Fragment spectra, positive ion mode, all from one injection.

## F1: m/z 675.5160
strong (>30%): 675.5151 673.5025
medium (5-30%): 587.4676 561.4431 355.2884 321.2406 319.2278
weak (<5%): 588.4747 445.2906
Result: Formula candidates: C36H71N2O9+ (100% of fragment height). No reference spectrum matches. Eluted at 680 s.

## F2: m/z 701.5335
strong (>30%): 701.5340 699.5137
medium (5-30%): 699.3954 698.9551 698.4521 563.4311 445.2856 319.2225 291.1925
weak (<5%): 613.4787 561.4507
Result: Ion formula probably C41H74NaO7+. A better scan would help confirm this. Eluted at 687 s.

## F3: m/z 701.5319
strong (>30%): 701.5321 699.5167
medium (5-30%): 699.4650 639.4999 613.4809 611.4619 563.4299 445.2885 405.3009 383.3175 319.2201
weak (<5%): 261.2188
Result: Ion formula probably C41H74NaO7+. A better scan would help confirm this. Eluted at 691 s.

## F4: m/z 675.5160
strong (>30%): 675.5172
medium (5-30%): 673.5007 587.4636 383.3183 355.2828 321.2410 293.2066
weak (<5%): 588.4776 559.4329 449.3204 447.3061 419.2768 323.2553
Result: Ion formula probably C39H72NaO7+. Estimated probability 0.75. Eluted at 694 s.
Fragment ions: 321.2410 C18H34NaO3+; 323.2553 C18H36NaO3+; 355.2828 C19H40NaO4+; 383.3183 C23H43O4+; 419.2768 C23H40NaO5+; 559.4329 C33H60NaO5+; 675.5172 C39H72NaO7+ precursor

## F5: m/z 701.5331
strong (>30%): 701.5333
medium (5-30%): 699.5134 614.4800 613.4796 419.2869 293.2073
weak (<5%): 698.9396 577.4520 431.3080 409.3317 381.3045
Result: Ion formula probably C41H74NaO7+. A better scan would help confirm this. Eluted at 699 s.

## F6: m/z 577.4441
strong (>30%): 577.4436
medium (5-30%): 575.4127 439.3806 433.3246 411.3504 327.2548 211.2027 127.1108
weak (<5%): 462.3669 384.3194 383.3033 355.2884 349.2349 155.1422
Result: Ion formula probably C33H62NaO6+. Eluted at 701 s.

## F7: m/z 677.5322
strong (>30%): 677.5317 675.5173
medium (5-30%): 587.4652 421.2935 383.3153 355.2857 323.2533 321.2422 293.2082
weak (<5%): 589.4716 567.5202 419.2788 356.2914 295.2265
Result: Ion formula probably C39H74NaO7+. Eluted at 701 s.

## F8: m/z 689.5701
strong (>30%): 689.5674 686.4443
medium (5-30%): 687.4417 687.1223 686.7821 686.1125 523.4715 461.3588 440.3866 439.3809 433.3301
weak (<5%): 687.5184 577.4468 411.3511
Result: Composition C41H78NaO6+; not identified further. Eluted at 702 s.

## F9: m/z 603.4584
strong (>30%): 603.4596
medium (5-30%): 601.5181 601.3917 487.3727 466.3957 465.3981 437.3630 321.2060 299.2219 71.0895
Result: Ion formula probably C35H64NaO6+. Eluted at 704 s.
Fragment ions: 465.3981 C29H53O4+; 603.4596 C35H64NaO6+ precursor

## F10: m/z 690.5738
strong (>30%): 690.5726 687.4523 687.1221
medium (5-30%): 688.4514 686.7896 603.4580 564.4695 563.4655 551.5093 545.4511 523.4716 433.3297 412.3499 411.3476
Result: Ion formula probably C41H78NaO6+. The selected precursor is its M+1 isotope peak. Eluted at 710 s.

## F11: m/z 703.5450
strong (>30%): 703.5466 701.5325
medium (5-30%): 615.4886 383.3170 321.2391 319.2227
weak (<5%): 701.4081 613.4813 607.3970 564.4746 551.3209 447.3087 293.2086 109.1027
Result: Formula candidates: C38H75N2O9+ (78% of fragment height). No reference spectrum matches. Eluted at 710 s.

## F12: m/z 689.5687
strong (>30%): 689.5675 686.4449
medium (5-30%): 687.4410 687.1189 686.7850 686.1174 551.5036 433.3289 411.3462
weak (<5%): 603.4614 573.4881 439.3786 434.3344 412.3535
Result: Composition C41H78NaO6+; not identified further. Eluted at 714 s.

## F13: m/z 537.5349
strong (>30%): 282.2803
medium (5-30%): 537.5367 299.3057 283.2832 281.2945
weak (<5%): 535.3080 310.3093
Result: [M+H]+ of C34H68N2O2; a weak lead is N-[2-(hexadecanoylamino)ethyl]hexadecanamide, CCCCCCCCCCCCCCCC(=O)NCCNC(=O)CCCCCCCCCCCCCCC or something close to it. Likely class: Fatty Acyls. Estimated probability 0.68. Eluted at 716 s.
Fragment ions: 282.2803 C18H36NO+; 299.3057 C18H39N2O+; 537.5367 C34H69N2O2+ precursor
Ranked candidates for C34H68N2O2 [M+H]+: 0.68 N-[2-(hexadecanoylamino)ethyl]hexadecanamide, CCCCCCCCCCCCCCCC(=O)NCCNC(=O)CCCCCCCCCCCCCCC; 0.32 something else

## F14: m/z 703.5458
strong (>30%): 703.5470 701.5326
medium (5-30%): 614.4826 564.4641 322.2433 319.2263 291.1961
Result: Formula candidates: C38H75N2O9+ (100% of fragment height). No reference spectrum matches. Eluted at 718 s.

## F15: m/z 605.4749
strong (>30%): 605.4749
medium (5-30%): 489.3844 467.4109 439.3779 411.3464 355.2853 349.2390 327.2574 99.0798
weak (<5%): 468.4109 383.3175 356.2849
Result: C35H66NaO6+; most likely C35H66O6 as [M+Na]+. No structure assigned. Eluted at 739 s.

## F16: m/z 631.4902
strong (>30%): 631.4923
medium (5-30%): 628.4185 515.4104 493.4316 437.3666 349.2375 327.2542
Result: Composition C37H68NaO6+; not identified further. Likely class: Glycerolipids. A better scan would help confirm this. Estimated probability 0.92. Eluted at 742 s.
Fragment ions: 327.2542 C19H35O4+; 437.3666 C27H49O4+; 515.4104 C31H56NaO4+; 631.4923 C37H68NaO6+ precursor

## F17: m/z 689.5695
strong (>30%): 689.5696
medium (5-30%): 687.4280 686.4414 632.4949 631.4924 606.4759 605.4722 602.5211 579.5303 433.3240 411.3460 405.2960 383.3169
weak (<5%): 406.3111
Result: Ion formula probably C41H78NaO6+. Eluted at 747 s.

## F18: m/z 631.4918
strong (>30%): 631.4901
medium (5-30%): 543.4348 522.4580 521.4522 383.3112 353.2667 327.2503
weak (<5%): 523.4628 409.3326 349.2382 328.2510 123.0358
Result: Ion formula probably C37H68NaO6+. A better scan would help confirm this. Eluted at 750 s.

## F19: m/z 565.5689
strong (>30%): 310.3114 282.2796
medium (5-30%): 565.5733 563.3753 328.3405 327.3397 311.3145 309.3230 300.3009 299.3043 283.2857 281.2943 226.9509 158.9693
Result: C36H73N2O2+; most likely C36H72N2O2 as [M+H]+. No structure assigned. A better scan would help confirm this. Estimated probability 0.71. Eluted at 784 s.
Fragment ions: 282.2796 C18H36NO+; 310.3114 C20H40NO+; 327.3397 C20H43N2O+; 565.5733 C36H73N2O2+ precursor
Ranked candidates for C36H72N2O2 [M+H]+: 0.16 N-[2-(hexadecanoylamino)ethyl]octadecanamide, CCCCCCCCCCCCCCCCCC(=O)NCCNC(=O)CCCCCCCCCCCCCCC; 0.07 N-[4-(hexadecanoylamino)butyl]hexadecanamide, CCCCCCCCCCCCCCCC(=O)NCCCCNC(=O)CCCCCCCCCCCCCCC; 0.77 something else

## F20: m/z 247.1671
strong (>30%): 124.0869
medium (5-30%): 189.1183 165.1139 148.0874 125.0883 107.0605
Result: Ion formula probably C12H19N6+. Estimated probability 0.74. Eluted at 788 s.
Fragment ions: 107.0605 C6H7N2+; 124.0869 C6H10N3+; 148.0874 C8H10N3+ loss of C4H9N3; 165.1139 C8H13N4+ loss of C4H6N2

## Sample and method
Source given for the study: food metagenome
MS platform: maXis
Preparation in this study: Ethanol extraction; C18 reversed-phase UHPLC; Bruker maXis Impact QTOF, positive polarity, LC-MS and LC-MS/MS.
Extract: ethanol
Setting: New York food
Method: C18 RP-UHPLC, maXis Impact, positive mode
Material: food
Data set: UrbanizationGradient Foods
